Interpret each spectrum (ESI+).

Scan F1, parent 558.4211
(59.0499,1000) "C3H7O+"
(101.0433,53)
(101.0695,63)
(107.8988,61)
(113.1003,58)
(117.0912,286) "C6H13O2+"
(146.0807,61)
(175.1325,86) "C9H19O3+"
(224.1221,200)
(394.2101,62)
Ion formula probably C27H60NO10+. Another ion of the same compound would help confirm this. Estimated probability 0.89. Observed at 4.4 min.

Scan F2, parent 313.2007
(57.0706,1000) "C4H9+"
(137.0598,151) "C8H9O2+"
(150.1841,71)
(155.0697,121) "C8H11O3+"
(161.0956,66) "C11H13O+"
(165.1274,90) "C11H17O+"
(179.1070,95) "C11H15O2+"
(192.9162,57)
(193.1226,365) "C12H17O2+"
(219.9476,117)
(219.9801,157)
(249.1849,60) "C16H25O2+ loss of CH2O2 + H2O"
Ion formula probably C17H29O5+. Estimated probability 0.51. Observed at 4.6 min.

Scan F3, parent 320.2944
(50.0706,35)
(58.0658,348) "C3H8N+"
(107.0495,1000) "C7H7O+"
(212.2369,350) "C14H30N+"
(214.2533,94) "C14H32N+"
(223.9937,42)
(225.0803,34)
(320.2949,968) "C21H38NO+ (precursor)"
Likely formula C21H38NO ([M]+, ion C21H38NO+). Class: Benzene and substituted derivatives. Estimated probability 0.84. Observed at 4.7 min.
Chance of each structure for C21H38NO [M]+: dodecyl-[(3-hydroxyphenyl)methyl]-dimethylazanium, CCCCCCCCCCCC[N+](C)(C)Cc1cccc(O)c1: 28%; CCCCCCCCCCCC[N+](C)(C)C(O)c1ccccc1 (in silico): 12%; not listed: 60%

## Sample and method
Listed for the study as a whole: Botrytis cinerea, Bacillus subtilis
Mass spectrometer: Q Exactive HF
Run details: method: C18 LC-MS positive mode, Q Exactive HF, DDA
Project: Botrytis-Bacillus - Interaction
